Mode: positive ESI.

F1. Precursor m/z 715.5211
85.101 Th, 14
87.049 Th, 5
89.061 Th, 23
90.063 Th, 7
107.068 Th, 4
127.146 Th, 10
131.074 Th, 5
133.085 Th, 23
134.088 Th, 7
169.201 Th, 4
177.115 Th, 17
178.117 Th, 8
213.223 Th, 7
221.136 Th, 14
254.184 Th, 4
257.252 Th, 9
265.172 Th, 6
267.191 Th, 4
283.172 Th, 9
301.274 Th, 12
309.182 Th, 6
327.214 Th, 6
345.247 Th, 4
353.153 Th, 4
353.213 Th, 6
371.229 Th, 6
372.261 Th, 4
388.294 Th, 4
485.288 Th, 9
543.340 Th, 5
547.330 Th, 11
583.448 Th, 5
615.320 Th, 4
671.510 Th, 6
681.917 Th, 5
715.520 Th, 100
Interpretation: Likely formula C36H74O13 ([M+H]+, ion C36H75O13+). RT = 383 s

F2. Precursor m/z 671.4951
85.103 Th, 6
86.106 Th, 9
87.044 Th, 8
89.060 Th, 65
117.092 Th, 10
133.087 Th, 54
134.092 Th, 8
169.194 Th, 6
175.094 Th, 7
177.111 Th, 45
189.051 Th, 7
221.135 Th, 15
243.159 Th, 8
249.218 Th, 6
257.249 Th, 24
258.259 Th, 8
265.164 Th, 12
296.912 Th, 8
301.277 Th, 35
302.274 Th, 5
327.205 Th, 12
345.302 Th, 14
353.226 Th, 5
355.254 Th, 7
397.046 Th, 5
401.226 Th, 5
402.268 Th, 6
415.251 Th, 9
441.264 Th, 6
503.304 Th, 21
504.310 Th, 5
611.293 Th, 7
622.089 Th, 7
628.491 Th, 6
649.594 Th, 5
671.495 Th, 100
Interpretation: Ion formula probably C34H71O12+. This scan alone may not settle the call. RT = 383 s

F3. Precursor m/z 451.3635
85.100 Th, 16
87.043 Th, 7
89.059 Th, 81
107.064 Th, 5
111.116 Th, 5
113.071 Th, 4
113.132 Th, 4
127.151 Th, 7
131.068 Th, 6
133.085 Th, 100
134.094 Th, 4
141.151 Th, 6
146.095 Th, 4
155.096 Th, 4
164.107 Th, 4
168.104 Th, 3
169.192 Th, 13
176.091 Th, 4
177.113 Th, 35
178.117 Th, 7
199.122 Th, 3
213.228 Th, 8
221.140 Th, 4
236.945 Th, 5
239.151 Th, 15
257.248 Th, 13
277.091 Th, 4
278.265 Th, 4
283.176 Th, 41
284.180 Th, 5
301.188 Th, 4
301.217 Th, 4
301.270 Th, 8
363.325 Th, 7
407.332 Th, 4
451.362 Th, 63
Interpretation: Likely formula C24H50O7 ([M+H]+, ion C24H51O7+). Class: Organooxygen compounds. This scan alone may not settle the call. Confidence 0.89. RT = 387 s.
Assigned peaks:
87.043 C4H7O2+
111.116 C8H15+
113.132 C8H17+
451.362 C24H51O7+ precursor
Candidates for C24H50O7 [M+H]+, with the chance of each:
45% Hexaethylene glycol monododecyl ether, CCCCCCCCCCCCOCCOCCOCCOCCOCCOCCO
55% not listed

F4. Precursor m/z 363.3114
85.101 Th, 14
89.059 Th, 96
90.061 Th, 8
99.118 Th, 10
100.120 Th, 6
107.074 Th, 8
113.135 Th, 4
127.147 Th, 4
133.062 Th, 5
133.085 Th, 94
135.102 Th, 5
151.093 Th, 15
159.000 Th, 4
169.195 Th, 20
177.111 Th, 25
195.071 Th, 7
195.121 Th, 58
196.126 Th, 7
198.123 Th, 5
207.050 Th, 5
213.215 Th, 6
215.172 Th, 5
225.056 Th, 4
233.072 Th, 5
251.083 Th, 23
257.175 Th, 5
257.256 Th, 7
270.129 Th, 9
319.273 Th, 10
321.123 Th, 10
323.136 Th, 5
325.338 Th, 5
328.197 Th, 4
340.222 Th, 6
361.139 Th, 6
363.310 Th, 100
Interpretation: Tentatively 3,6,9,12-Tetraoxatetracosan-1-ol, CCCCCCCCCCCCOCCOCCOCCOCCO or a related isomer (C20H42O5, [M+H]+). This scan alone may not settle the call. Confidence 0.54. RT = 389 s.
Assigned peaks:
85.101 C6H13+
127.147 C9H19+
135.102 C6H15O3+
169.195 C12H25+
363.310 C20H43O5+ precursor
Candidates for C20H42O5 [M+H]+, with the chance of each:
34% 3,6,9,12-Tetraoxatetracosan-1-ol, CCCCCCCCCCCCOCCOCCOCCOCCO
3% 2-[2-[2-[2-(2-methylundecoxy)ethoxy]ethoxy]ethoxy]ethanol, CCCCCCCCCC(C)COCCOCCOCCOCCO
63% not listed

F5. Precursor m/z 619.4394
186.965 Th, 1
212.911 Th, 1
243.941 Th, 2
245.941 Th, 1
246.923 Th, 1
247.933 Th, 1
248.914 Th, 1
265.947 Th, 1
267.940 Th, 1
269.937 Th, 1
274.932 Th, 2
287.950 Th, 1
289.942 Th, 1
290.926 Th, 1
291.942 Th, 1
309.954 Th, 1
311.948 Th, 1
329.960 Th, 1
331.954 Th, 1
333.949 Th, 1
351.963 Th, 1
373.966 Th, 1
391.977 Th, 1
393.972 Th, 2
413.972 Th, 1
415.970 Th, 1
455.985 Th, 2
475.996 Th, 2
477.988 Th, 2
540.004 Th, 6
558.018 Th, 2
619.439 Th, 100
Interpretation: Ion formula probably C31H64NaO10+. This ion alone may not settle the call. RT = 393 s

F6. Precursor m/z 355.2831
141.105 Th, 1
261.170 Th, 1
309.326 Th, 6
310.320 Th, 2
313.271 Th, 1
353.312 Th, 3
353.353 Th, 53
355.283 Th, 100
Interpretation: Ion formula probably C21H39O4+. This scan alone may not settle the call. RT = 395 s

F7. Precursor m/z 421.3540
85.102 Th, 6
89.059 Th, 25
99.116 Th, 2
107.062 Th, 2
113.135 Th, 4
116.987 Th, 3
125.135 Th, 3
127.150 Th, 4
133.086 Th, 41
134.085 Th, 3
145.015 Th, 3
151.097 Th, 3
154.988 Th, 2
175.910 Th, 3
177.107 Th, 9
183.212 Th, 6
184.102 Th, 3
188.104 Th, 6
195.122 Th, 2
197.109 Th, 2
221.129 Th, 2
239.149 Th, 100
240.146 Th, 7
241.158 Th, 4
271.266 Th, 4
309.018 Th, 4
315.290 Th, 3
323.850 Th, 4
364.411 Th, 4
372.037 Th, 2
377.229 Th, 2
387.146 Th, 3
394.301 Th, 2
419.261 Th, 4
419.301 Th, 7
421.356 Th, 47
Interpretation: Likely formula C23H48O6 ([M+H]+, ion C23H49O6+). This scan alone may not settle the call. Confidence 0.76. RT = 395 s.
Assigned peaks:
239.149 C10H23O6+
421.356 C23H49O6+ precursor
Candidates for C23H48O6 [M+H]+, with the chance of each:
31% 2-[2-[2-[2-(2-tridecoxyethoxy)ethoxy]ethoxy]ethoxy]ethanol, CCCCCCCCCCCCCOCCOCCOCCOCCOCCO
3% CCCCCCCOCCOCCOCCOCCOCCOCCCCCC
3% CCCCCCCCOCCOCCOCCOCCOCCOCCCCC
3% CCCCCCCCC(CCCC)OCCOCCOCCOCCOCCO
60% not listed

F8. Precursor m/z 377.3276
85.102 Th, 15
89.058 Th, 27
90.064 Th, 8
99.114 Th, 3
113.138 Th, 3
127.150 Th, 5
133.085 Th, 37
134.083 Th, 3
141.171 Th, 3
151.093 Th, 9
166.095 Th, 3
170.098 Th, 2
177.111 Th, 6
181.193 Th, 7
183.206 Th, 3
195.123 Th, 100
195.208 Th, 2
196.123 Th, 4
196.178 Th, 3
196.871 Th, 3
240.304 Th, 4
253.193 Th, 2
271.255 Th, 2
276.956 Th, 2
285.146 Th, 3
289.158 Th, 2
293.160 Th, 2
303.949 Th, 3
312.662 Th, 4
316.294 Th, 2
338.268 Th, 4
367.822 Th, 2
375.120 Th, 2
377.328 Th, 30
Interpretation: Ion formula probably C21H45O5+. This scan alone may not settle the call. Confidence 0.74. RT = 396 s.
Assigned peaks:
85.102 C6H13+
195.123 C8H19O5+
377.328 C21H45O5+ precursor
Candidates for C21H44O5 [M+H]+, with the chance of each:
24% 2-[2-[2-(2-tridecoxyethoxy)ethoxy]ethoxy]ethanol, CCCCCCCCCCCCCOCCOCCOCCOCCO
76% not listed

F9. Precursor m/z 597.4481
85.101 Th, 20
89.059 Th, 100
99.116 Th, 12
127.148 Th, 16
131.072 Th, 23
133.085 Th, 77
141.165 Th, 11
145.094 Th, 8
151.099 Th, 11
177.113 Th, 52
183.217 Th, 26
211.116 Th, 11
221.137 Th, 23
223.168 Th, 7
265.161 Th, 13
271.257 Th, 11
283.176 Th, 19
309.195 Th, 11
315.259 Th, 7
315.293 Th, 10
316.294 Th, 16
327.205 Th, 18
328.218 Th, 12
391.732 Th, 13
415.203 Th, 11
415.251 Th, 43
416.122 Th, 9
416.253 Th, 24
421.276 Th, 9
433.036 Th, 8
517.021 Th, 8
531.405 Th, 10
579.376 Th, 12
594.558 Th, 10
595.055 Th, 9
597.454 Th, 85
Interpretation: By mass alone: 127.148 C9H19+, 89.059 C4H9O2+, 85.101 C6H13+. RT = 399 s

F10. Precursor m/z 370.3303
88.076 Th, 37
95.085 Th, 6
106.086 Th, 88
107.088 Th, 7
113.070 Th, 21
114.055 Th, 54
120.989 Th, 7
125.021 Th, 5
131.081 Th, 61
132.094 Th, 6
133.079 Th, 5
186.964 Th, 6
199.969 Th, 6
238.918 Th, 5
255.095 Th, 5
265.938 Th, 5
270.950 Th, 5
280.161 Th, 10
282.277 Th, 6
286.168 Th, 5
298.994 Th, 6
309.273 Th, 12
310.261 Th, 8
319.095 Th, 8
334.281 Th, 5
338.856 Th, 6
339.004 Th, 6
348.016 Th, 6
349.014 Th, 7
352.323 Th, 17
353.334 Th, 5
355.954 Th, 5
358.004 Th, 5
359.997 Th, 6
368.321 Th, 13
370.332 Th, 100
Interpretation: The ion is C22H44NO3+. This scan alone may not settle the call. Confidence 0.97. RT = 399 s.
Assigned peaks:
88.076 C4H10NO+
95.085 C7H11+
106.086 C4H12NO2+
114.055 C5H8NO2+
370.332 C22H44NO3+ precursor

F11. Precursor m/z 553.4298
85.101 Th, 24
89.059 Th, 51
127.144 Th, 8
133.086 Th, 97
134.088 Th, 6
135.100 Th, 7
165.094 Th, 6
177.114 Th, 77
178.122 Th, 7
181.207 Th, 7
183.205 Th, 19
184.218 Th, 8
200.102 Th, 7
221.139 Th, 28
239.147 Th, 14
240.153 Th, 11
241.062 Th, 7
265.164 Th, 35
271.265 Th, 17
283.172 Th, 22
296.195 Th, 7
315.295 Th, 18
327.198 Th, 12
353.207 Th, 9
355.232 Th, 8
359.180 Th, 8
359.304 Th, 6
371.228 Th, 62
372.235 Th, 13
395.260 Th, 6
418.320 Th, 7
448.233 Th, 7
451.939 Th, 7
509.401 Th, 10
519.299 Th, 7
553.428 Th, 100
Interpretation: Likely formula C29H60O9 ([M+H]+, ion C29H61O9+). This scan alone may not settle the call. Confidence 0.70. RT = 400 s.
Assigned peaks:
85.101 C6H13+
89.059 C4H9O2+
133.086 C6H13O3+
265.164 C12H25O6+
355.232 C16H35O8+
371.228 C16H35O9+
553.428 C29H61O9+ precursor

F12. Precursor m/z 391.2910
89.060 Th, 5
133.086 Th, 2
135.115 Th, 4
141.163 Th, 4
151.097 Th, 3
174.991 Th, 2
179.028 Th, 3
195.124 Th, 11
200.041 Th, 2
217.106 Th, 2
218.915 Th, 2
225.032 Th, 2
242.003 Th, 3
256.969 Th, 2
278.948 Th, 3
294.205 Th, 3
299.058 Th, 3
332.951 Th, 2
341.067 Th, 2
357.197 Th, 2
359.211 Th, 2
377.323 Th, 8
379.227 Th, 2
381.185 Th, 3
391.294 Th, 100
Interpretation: Ion formula probably C21H40N2NaO3+. This ion alone may not settle the call. RT = 400 s

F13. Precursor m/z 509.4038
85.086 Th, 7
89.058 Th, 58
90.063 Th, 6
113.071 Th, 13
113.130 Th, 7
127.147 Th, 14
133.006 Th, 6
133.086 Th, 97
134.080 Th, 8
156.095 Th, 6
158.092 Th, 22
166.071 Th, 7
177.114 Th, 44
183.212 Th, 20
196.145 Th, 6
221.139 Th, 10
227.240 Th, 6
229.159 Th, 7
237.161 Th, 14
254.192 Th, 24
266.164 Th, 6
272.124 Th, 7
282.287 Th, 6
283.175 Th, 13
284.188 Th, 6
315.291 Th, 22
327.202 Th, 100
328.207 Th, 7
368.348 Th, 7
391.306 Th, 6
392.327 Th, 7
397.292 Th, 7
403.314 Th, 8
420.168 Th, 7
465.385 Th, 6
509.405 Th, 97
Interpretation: Ion formula probably C27H57O8+. This scan alone may not settle the call. RT = 401 s

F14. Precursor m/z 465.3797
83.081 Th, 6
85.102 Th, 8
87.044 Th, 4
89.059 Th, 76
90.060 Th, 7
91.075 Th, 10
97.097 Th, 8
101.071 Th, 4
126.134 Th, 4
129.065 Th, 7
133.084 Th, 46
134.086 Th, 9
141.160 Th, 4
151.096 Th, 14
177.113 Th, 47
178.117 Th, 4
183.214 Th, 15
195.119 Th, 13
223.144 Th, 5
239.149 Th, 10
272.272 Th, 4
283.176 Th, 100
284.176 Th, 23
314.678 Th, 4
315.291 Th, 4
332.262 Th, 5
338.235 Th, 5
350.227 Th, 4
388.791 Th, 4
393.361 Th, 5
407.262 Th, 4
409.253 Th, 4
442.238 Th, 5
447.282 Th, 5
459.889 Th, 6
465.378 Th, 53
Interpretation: The ion is C25H53O7+. This scan alone may not settle the call. RT = 402 s

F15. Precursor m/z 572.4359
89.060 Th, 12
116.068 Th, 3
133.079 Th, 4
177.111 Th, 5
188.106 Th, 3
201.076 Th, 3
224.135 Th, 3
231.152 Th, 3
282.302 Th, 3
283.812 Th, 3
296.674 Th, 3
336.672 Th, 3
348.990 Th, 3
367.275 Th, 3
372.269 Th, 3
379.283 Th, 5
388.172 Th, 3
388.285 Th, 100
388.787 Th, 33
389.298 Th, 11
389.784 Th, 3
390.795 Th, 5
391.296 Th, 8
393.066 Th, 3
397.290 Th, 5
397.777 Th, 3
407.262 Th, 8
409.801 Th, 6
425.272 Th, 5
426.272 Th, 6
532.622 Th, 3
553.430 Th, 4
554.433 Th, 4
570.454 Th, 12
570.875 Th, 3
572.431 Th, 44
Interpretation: Ion formula probably C28H62NO10+. The call may need more than this one scan. Some main peaks are unassigned, so the spectrum may be mixed. RT = 402 s
